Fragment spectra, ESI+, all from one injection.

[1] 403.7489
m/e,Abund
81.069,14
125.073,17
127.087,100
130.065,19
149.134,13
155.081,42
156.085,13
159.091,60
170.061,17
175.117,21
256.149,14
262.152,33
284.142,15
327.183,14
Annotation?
Fragments with one fitting formula: 149.134 C11H17+. No confident formula. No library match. RT 331 s.

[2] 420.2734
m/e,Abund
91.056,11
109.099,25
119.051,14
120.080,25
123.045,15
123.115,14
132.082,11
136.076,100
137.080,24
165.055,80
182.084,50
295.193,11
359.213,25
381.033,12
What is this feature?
Likely formula C24H37NO5 ([M+H]+, ion C24H38NO5+). RT 346 s.
Chance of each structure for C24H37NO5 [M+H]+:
- CCCCCCCCCCCCC(=O)CC(=O)NC(Cc1ccc(O)cc1)C(=O)O 0.30
- 2-(dodecanoylamino)-3-(4-propanoyloxyphenyl)propanoic acid, CCCCCCCCCCCC(=O)NC(Cc1ccc(OC(=O)CC)cc1)C(=O)O 0.07
- other 0.63
Assigned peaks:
- m/z 91.056 C7H7+
- m/z 119.051 C8H7O+
- m/z 120.080 C8H10N+
- m/z 123.045 C7H7O2+
- m/z 123.115 C9H15+
- m/z 132.082 C9H10N+
- m/z 136.076 C8H10NO+
- m/z 165.055 C9H9O3+
- m/z 295.193 C17H27O4+ loss of C7H11NO

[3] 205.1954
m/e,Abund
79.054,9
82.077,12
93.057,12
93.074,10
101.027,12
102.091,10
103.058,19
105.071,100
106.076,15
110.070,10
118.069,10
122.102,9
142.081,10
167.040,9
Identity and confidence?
Tentative composition C15H25+. RT 365 s.
Assigned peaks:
- m/z 79.054 C6H7+ loss of C9H18
- m/z 105.071 C8H9+ loss of C7H16

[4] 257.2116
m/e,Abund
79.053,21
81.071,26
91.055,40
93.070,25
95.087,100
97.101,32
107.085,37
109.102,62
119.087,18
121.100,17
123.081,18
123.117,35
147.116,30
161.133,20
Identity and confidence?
Tentative composition C15H29O3+. RT 376 s.
Chance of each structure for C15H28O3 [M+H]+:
- 1beta,4beta,7alpha-trihydroxyeudesmane, CC(C)C1(O)CCC2(C)C(O)CCC(C)(O)C2C1 0.06
- Bullatantriol, CC(C)(O)CC1CCC2(C)C(O)CCC(C)(O)C12 0.06
- other 0.88
Assigned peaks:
- m/z 79.053 C6H7+ loss of C9H22O3
- m/z 81.071 C6H9+ loss of C9H20O3
- m/z 91.055 C7H7+ loss of C8H22O3
- m/z 93.070 C7H9+ loss of C8H20O3
- m/z 95.087 C7H11+ loss of C8H18O3
- m/z 97.101 C7H13+ loss of C8H16O3
- m/z 107.085 C8H11+ loss of C7H18O3
- m/z 109.102 C8H13+ loss of C7H16O3
- m/z 119.087 C9H11+ loss of C6H18O3
- m/z 121.100 C9H13+ loss of C6H16O3
- m/z 123.081 C8H11O+ loss of C7H18O2
- m/z 123.117 C9H15+ loss of C6H14O3
- m/z 161.133 C12H17+ loss of C3H12O3

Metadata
Source given for the study: environmental samples
Mass spectrometer: maXis
Preparation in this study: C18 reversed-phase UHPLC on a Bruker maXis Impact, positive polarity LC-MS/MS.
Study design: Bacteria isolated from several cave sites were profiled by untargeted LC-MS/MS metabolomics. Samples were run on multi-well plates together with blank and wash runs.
Setting: cave
Material: bacterial isolate
Data set: Cave Bacteria Metabolic Profiling
Keywords: Cave Bacteria
